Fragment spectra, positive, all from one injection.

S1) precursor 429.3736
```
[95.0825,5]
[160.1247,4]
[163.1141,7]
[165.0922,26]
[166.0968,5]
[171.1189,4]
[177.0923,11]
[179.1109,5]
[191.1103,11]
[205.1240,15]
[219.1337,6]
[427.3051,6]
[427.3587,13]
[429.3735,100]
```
Main product ions: 205.1240 C13H17O2+, 177.0923 C11H13O2+, 171.1189 C13H15+, 165.0922 C10H13O2+. Tentative composition C29H49O2+. tR 12.7 min.

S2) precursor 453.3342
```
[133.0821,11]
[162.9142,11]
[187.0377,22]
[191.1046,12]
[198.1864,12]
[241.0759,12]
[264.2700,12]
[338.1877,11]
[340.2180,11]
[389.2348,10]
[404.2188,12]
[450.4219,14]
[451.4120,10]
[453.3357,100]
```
Tentative composition C30H45O3+. This scan alone may not settle the call. tR 12.7 min.

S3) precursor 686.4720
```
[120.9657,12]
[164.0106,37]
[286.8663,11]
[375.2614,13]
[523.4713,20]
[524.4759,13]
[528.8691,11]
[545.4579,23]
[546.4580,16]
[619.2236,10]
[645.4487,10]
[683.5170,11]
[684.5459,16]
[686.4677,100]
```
Probably PE 30:0, C35H70NO8P, as [M+Na]+. Another ion of the same compound would help confirm this. tR 12.8 min.

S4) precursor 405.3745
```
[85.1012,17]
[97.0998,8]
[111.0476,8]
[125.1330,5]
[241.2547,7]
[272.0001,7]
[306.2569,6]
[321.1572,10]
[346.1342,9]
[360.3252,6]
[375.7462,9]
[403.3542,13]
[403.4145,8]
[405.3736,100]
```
Fragments with one fitting formula: 125.1330 C9H17+, 97.0998 C7H13+, 85.1012 C6H13+. tR 12.8 min.

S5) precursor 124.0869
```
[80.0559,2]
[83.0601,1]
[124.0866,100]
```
Tentative composition C6H10N3+. This scan alone may not settle the call. tR 12.8 min.

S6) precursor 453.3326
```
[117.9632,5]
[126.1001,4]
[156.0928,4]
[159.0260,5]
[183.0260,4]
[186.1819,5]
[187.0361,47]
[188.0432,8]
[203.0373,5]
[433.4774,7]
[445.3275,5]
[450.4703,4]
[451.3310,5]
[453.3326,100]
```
Tentative composition C30H45O3+. This scan alone may not settle the call. tR 12.8 min.

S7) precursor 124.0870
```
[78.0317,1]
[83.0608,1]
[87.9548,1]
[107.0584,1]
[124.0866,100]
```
The ion is C6H10N3+. tR 12.8 min.

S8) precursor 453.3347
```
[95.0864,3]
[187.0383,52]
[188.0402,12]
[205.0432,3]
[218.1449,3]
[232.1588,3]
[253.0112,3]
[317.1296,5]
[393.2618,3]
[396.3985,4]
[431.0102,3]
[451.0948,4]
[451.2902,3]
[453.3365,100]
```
Tentative composition C30H45O3+. This scan alone may not settle the call. tR 12.8 min.

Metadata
Source: Mus musculus
Acquired on: maXis
Preparation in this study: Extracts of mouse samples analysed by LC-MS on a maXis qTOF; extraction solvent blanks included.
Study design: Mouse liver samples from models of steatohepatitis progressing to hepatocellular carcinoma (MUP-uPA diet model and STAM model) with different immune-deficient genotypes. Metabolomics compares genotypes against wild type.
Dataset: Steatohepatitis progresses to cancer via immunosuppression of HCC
